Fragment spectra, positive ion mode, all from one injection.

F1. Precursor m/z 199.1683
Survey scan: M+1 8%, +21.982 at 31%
[188.9233:5]
[181.0963:3]
[163.0857:3]
[157.9731:5]
[154.0855:5]
[153.0651:4]
[112.1199:4]
[111.1167:77] (C8H15+ (loss of C4H8O2))
[107.0851:3]
[100.0758:6]
[97.1011:4]
[83.0858:10] (C6H11+)
[74.0968:17]
[71.0496:6] (C4H7O+)
[70.0736:4]
[70.0656:4]
[69.0704:100] (C5H9+)
[55.0549:10] (C4H7+)
Assignment: C12H23O2+; most likely C12H22O2 as [M+H]+. No structure assigned. (p = 0.88). Retention 5.8 min. Collision energy 30.

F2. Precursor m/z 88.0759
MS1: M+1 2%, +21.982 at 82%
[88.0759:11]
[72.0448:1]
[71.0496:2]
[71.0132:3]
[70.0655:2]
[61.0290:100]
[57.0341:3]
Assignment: Tentative composition C4H10NO+. Much of the strong signal is not assigned to this ion. Retention 5.8 min. Collision energy 30.

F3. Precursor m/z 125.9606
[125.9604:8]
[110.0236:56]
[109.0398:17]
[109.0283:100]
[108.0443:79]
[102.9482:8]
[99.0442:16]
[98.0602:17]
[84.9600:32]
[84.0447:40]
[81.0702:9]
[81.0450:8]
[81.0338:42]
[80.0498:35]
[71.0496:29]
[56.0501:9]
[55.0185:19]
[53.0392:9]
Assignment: No confident match or formula. The spectrum may be mixed. Retention 5.8 min. Collision energy 30.

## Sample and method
Species: Homo sapiens
Sample metadata: treatment: nicotinamide 10 mM for 6 h, then pyruvate deprivation; genotype: SIRT3 knockdown (shSIRT3); time: 72 h pyruvate deprivation; method: positive mode, HSS T3 reversed phase; strain: RKO; material: colorectal cancer cells
Title: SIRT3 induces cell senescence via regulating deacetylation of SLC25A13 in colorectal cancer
